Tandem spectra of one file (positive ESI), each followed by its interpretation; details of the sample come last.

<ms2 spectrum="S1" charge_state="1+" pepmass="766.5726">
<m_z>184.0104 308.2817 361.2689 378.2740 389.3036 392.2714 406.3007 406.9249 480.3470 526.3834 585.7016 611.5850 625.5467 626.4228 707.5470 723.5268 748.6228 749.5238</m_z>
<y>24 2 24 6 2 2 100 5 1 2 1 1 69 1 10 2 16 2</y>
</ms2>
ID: Best ion formula, uncertain: C44H81NO7P+. This scan alone may not settle the call. Elutes at 3092 s.

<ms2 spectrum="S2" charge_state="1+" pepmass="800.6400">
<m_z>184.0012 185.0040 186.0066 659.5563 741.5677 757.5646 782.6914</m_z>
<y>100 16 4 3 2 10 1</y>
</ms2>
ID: Best ion formula, uncertain: C46H89NO7P+. The selected precursor is its M+2 isotope peak. Elutes at 3038 s.

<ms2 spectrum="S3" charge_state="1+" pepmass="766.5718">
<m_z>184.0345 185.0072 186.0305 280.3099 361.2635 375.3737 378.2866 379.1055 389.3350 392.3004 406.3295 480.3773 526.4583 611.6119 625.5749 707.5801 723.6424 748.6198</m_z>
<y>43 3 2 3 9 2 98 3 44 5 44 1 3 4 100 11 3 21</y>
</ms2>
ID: Composition C44H81NO7P+; not identified further. This scan alone may not settle the call. Elutes at 3007 s.

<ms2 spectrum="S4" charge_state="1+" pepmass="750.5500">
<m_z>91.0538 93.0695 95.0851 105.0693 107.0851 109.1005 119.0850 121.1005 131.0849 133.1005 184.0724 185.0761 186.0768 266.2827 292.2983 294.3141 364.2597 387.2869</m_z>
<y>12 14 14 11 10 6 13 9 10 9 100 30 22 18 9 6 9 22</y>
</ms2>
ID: Low-mass fragments fit 133.1005 C10H13+, 131.0849 C10H11+, 121.1005 C9H13+, 119.0850 C9H11+, 109.1005 C8H13+, 107.0851 C8H11+, 105.0693 C8H9+, 95.0851 C7H11+, 93.0695 C7H9+, 91.0538 C7H7+. Formula: undetermined. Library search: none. Elutes at 3101 s.

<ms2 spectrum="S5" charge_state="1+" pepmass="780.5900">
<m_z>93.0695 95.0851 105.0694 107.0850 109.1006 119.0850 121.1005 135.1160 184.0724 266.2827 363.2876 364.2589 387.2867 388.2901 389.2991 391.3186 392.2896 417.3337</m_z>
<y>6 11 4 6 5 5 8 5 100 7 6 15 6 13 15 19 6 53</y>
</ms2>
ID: Low-mass fragments fit 121.1005 C9H13+, 109.1006 C8H13+, 107.0850 C8H11+, 95.0851 C7H11+, 93.0695 C7H9+. Formula: undetermined. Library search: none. Elutes at 3080 s.

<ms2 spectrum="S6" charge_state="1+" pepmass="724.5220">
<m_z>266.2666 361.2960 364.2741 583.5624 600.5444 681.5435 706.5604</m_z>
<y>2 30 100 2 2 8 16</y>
<ion>"" "C23H39NO2+•" "" "" "" "" ""</ion>
</ms2>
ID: Best ion formula, uncertain: C41H75NO7P+. Class: Glycerophospholipids. This scan alone may not settle the call. Elutes at 2989 s.

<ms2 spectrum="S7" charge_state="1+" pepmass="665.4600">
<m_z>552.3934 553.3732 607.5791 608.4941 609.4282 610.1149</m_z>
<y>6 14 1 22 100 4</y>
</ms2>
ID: Best ion formula, uncertain: C42H64O4P+. The selected precursor is its M+2 isotope peak. Elutes at 2946 s.

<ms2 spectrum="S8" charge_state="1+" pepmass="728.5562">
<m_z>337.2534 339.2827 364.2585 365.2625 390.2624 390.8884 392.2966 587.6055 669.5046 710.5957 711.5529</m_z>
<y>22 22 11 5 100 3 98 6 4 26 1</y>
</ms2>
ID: Best ion formula, uncertain: C41H79NO7P+. This scan alone may not settle the call. Elutes at 3069 s.

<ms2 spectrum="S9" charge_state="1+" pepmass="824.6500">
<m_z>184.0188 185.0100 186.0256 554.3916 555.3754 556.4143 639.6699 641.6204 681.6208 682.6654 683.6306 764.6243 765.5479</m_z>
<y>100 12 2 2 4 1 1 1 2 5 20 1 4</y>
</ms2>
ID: Best ion formula, uncertain: C48H91NO7P+. This scan alone may not settle the call. Much of the strong signal is not assigned to this ion. Elutes at 3083 s.

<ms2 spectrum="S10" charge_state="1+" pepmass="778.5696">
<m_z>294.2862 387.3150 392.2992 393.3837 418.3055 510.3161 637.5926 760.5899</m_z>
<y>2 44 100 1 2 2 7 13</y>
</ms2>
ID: Best ion formula, uncertain: C45H81NO7P+. This scan alone may not settle the call. Elutes at 2965 s.

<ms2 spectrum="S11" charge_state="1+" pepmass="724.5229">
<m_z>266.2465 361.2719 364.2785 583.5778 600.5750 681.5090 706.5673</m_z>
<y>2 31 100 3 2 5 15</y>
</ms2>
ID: Best ion formula, uncertain: C41H75NO7P+. Elutes at 3050 s.

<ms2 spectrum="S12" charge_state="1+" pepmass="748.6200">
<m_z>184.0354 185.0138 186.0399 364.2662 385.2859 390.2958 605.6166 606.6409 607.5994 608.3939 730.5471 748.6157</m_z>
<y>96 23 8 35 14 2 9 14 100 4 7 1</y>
<ion>"C4H11NO5P+" "" "" "" "" "" "" "" "C40H79O3+" "" "" "C42H87NO7P+ precursor"</ion>
</ms2>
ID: Likely the lipid PE O-37:0 (C42H86NO7P, [M+H]+). Elutes at 3084 s.

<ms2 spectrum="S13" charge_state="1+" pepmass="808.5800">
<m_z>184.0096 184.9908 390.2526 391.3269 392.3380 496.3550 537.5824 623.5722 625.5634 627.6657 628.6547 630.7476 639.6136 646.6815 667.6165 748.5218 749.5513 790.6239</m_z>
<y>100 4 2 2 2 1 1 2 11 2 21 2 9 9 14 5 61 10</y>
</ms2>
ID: Best ion formula, uncertain: C46H83NO8P+. Elutes at 3060 s.

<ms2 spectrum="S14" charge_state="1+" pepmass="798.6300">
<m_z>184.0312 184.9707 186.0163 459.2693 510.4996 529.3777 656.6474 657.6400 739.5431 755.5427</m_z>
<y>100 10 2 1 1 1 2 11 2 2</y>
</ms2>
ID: Best ion formula, uncertain: C46H89NO7P+. This scan alone may not settle the call. Elutes at 3017 s.

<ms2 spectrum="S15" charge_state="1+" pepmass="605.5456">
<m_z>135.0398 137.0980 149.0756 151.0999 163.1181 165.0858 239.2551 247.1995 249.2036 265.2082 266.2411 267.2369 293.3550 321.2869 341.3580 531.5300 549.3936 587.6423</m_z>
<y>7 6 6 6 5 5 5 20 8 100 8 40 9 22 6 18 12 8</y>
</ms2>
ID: Composition C39H73O4+; not identified further. This scan alone may not settle the call. Elutes at 3007 s.

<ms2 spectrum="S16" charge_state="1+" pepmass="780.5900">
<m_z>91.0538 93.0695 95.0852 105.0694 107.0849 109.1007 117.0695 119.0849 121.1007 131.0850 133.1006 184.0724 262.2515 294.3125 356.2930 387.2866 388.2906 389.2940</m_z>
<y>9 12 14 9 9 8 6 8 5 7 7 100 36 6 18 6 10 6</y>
<ion>"C7H7+" "C7H9+" "C7H11+" "C8H9+" "C8H11+" "C8H13+" "C9H9+" "C9H11+" "C9H13+" "C10H11+" "C10H13+" "C5H15NO4P+" "C18H32N+" "" "C24H38NO+" "C25H39O3+" "" ""</ion>
</ms2>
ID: C45H83NO7P+; most likely C45H82NO7P as [M+H]+. No structure assigned. Class: Glycerophospholipids. Elutes at 3011 s.

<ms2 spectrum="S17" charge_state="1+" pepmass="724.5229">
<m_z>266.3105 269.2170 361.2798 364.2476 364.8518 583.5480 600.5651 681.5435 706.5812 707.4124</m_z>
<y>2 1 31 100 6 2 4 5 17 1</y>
<ion>"" "" "" "C21H34NO4+" "" "" "" "" "" ""</ion>
</ms2>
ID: Best ion formula, uncertain: C41H75NO7P+. Elutes at 3111 s.

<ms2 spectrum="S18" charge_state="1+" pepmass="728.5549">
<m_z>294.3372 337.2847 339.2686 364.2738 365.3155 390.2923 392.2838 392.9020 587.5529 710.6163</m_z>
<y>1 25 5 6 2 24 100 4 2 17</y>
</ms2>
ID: Best ion formula, uncertain: C41H79NO7P+. This scan alone may not settle the call. Elutes at 3001 s.

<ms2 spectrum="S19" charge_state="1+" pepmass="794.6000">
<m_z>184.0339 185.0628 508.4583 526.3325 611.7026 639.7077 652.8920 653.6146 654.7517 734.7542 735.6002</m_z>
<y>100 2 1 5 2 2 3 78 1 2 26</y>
<ion>"" "" "" "" "" "" "" "" "" "" "C45H84O5P+ (loss of CHNO2)"</ion>
</ms2>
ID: Best ion formula, uncertain: C46H85NO7P+. This scan alone may not settle the call. Elutes at 2975 s.

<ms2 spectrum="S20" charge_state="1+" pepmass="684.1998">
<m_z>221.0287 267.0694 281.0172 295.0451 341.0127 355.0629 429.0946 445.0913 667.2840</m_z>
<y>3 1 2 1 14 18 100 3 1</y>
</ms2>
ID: Likely siloxane background ion. This scan alone may not settle the call. Elutes at 3094 s.

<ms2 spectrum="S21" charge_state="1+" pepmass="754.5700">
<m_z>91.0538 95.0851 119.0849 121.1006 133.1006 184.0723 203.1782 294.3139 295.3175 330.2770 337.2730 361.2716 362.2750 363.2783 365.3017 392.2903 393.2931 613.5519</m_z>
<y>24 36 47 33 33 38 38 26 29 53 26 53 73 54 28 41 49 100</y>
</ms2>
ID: Mass differences fit C2H8NO4P to 613.5519. Low-mass fragments fit 133.1006 C10H13+, 121.1006 C9H13+, 119.0849 C9H11+, 95.0851 C7H11+, 91.0538 C7H7+. Often a marker: 91.0538 (benzyl or tropylium); isomers are possible. Formula: undetermined. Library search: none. Elutes at 2992 s.

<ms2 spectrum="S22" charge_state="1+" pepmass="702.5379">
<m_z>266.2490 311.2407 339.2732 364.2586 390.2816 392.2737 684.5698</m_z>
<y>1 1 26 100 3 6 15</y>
<ion>"" "" "" "C18H39NO4P+" "" "" ""</ion>
</ms2>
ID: Best ion formula, uncertain: C39H77NO7P+. Class: Glycerophospholipids. Elutes at 2992 s.

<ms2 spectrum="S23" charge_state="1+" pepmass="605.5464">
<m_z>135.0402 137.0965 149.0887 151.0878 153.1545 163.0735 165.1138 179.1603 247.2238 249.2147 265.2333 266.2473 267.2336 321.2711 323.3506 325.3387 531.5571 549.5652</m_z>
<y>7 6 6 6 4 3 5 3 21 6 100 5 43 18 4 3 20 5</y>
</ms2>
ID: Composition C39H73O4+; not identified further. This scan alone may not settle the call. Elutes at 3070 s.

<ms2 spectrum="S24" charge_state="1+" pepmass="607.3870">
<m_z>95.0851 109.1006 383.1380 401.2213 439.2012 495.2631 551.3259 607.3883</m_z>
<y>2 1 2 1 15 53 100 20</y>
<ion>"" "" "" "" "C26H32O4P+" "C30H40O4P+" "C34H48O4P+ (loss of C4H8)" "C38H56O4P+ precursor"</ion>
</ms2>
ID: C38H56O4P+; most likely C38H55O4P as [M+H]+. No structure assigned. Elutes at 2976 s.
Chance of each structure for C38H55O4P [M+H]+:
CC(C)(C)c1ccc(OP(=O)(Oc2ccc(C(C)(C)C)cc2C(C)(C)C)Oc2ccc(C(C)(C)C)cc2C(C)(C)C)cc1 (in silico) (16%)
(2-tert-butylphenyl) bis(2,4-ditert-butylphenyl) phosphate, CC(C)(C)c1ccc(OP(=O)(Oc2ccccc2C(C)(C)C)Oc2ccc(C(C)(C)C)cc2C(C)(C)C)c(C(C)(C)C)c1 (4%)
something else (80%)

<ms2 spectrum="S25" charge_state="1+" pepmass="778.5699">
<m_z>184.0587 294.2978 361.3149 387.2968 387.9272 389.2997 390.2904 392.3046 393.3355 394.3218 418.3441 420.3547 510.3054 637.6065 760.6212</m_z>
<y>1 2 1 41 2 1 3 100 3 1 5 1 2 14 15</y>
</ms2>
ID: Composition C45H81NO7P+; not identified further. Class: Glycerophospholipids. This scan alone may not settle the call. Elutes at 3028 s.

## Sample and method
Source: Homo sapiens
Instrument: LTQ Orbitrap Velos
Preparation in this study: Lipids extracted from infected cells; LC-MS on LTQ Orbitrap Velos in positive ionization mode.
Sample metadata: material: cells; strain: 2B4; time: 72 h post-infection; method: lipidomics, positive ionization, LTQ Orbitrap Velos; treatment: mock infection; dose: MOI 5
Dataset: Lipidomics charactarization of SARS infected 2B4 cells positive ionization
Keywords: proteomics
Repository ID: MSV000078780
